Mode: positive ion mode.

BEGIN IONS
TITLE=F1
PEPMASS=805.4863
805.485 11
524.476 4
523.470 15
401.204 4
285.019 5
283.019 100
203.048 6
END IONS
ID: Tentatively the lipid PI 30:0 (C39H75O13P, [M+Na]+). Eluted at 14.9 min.

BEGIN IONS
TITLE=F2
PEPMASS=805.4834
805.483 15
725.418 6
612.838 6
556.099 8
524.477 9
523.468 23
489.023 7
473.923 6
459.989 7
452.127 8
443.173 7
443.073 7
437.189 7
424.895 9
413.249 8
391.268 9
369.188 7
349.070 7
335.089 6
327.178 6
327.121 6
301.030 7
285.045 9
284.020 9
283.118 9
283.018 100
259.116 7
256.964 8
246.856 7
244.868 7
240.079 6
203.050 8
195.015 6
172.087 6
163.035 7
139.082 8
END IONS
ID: Tentatively the lipid PI 30:0 (C39H75O13P, [M+Na]+). Eluted at 18.2 min.
Fragment ions: m/z 163.035 C7H8NaO3+; m/z 195.015 C5H7O8+; m/z 805.483 C39H75NaO13P+ precursor

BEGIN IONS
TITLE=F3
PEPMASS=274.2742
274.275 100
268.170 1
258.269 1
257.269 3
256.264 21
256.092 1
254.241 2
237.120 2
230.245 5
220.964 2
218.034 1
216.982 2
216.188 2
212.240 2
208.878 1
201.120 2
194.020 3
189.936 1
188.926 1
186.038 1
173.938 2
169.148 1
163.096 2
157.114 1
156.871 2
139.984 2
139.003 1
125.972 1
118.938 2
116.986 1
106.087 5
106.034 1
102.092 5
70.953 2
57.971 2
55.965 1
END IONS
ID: Tentative composition C16H36NO2+. Eluted at 2.0 min.
Fragment ions: m/z 102.092 C5H12NO+ loss of C11H24O; m/z 106.087 C4H12NO2+ loss of C12H24; m/z 212.240 C14H30N+ loss of C2H6O2; m/z 256.264 C16H34NO+ loss of H2O; m/z 274.275 C16H36NO2+ precursor

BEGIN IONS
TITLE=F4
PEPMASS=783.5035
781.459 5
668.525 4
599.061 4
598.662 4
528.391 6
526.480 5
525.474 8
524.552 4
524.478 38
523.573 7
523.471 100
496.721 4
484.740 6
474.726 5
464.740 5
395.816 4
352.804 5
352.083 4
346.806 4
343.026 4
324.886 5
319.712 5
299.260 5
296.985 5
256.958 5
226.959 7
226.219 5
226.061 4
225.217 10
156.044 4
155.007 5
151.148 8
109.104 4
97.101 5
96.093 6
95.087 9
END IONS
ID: C39H76O13P+; most likely C39H75O13P as [M+H]+. No structure assigned. Eluted at 15.3 min.
Fragment ions: m/z 95.087 C7H11+; m/z 97.101 C7H13+; m/z 151.148 C11H19+; m/z 226.959 C4H4O9P+; m/z 299.260 C18H35O3+; m/z 523.471 C33H63O4+

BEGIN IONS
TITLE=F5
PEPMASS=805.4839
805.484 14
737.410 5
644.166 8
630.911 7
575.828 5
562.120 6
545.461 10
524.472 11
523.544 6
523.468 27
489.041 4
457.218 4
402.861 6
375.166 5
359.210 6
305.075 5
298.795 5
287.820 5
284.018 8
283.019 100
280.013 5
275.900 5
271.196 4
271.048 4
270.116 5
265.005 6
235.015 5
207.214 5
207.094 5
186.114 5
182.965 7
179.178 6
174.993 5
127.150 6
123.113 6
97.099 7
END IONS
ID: C39H75NaO13P+; most likely C39H75O13P as [M+Na]+. No structure assigned. Eluted at 18.3 min.
Fragment ions: m/z 97.099 C7H13+; m/z 127.150 C9H19+; m/z 182.965 CH5NaO7P+; m/z 523.544 C35H71O2+; m/z 545.461 C35H61O4+; m/z 805.484 C39H75NaO13P+ precursor

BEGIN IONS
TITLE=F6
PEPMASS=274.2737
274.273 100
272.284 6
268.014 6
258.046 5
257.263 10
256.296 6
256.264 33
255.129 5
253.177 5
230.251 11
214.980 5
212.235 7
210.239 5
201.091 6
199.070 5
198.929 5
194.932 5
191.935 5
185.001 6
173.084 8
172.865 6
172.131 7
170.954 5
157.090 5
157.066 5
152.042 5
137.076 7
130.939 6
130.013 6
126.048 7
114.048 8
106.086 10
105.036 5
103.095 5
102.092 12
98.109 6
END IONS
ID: Tentative composition C16H36NO2+. Eluted at 10.0 min.

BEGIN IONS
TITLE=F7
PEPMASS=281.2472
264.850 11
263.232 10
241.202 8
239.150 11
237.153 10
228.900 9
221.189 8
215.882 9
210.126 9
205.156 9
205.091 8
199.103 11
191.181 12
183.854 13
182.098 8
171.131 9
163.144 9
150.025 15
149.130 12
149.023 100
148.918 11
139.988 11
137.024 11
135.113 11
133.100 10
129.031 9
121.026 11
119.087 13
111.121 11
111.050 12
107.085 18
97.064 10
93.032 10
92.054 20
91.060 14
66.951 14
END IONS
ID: Tentative composition C18H33O2+. Some main peaks are unassigned, so the spectrum may be mixed. Eluted at 18.7 min.

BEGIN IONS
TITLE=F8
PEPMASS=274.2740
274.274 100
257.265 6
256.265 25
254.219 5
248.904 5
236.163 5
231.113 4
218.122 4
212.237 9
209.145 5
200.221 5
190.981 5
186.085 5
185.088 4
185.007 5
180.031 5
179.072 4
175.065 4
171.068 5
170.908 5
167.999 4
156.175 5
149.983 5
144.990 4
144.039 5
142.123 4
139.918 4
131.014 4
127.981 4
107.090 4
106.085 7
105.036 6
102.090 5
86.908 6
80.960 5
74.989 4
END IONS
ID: Tentative composition C16H36NO2+. Eluted at 2.0 min.

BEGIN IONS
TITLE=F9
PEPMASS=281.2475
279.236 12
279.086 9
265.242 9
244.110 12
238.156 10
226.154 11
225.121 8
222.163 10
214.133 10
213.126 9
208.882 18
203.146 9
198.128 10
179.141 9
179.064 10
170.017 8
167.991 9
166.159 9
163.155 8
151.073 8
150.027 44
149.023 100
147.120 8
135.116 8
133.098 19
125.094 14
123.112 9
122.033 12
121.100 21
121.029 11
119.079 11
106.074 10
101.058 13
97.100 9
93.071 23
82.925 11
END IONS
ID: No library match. Formula: undetermined. By mass alone: 97.100 C7H13+, 93.071 C7H9+. Eluted at 2.7 min.

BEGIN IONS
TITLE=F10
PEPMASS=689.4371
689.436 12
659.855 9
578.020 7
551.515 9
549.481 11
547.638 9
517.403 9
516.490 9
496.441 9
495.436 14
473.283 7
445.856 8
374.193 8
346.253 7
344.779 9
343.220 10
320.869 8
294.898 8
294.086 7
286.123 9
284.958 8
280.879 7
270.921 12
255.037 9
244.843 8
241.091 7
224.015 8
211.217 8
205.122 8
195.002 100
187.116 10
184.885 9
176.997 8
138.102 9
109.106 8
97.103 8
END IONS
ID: Tentative composition C34H67NaO10P+. Eluted at 19.2 min.
Fragment ions: m/z 473.283 C21H46O9P+; m/z 689.436 C34H67NaO10P+ precursor

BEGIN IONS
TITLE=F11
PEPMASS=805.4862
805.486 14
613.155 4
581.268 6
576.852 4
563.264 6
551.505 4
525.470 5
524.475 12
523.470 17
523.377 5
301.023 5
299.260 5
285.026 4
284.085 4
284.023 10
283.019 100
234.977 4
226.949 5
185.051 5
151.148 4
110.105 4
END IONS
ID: Tentatively the lipid PI 30:0 (C39H75O13P, [M+Na]+). Eluted at 15.5 min.
Fragment ions: m/z 151.148 C11H19+; m/z 299.260 C18H35O3+; m/z 523.377 C27H56O7P+; m/z 805.486 C39H75NaO13P+ precursor

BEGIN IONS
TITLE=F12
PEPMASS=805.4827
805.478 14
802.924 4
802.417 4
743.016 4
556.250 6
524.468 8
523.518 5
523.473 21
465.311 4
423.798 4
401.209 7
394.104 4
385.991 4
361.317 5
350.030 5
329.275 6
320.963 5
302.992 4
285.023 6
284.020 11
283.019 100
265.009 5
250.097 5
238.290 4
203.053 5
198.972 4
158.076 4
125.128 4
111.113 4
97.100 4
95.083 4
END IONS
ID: C39H75NaO13P+; most likely C39H75O13P as [M+Na]+. No structure assigned. Eluted at 18.4 min.
Fragment ions: m/z 97.100 C7H13+; m/z 203.053 C6H12NaO6+; m/z 805.478 C39H75NaO13P+ precursor

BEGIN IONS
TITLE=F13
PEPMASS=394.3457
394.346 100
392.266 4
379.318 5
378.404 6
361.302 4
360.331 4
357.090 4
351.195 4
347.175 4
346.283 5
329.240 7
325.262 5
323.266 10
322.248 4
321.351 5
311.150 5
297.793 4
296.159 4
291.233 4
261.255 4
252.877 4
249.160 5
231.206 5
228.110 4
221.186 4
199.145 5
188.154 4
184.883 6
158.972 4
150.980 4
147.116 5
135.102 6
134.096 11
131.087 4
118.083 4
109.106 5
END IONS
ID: Tentative composition C28H44N+. A better scan would help confirm this. Eluted at 18.9 min.

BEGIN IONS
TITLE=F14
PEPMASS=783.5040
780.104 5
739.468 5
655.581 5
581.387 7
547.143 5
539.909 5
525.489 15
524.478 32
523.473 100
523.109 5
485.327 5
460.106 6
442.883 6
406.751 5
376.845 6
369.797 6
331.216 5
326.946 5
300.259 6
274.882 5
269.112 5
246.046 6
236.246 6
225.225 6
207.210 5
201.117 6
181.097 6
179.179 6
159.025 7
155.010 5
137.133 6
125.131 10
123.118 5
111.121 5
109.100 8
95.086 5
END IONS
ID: C39H76O13P+; most likely C39H75O13P as [M+H]+. No structure assigned. Eluted at 15.6 min.
Fragment ions: m/z 95.086 C7H11+; m/z 109.100 C8H13+; m/z 123.118 C9H15+; m/z 125.131 C9H17+; m/z 137.133 C10H17+; m/z 155.010 C3H8O5P+; m/z 179.179 C13H23+; m/z 181.097 C7H18O3P+; m/z 207.210 C15H27+; m/z 269.112 C10H22O6P+; m/z 523.473 C33H63O4+; m/z 525.489 C33H65O4+; m/z 739.468 C37H72O12P+ loss of C2H4O

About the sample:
MS platform: maXis
Run type: blank
Data set: Cave Bacteria Metabolic Profiling
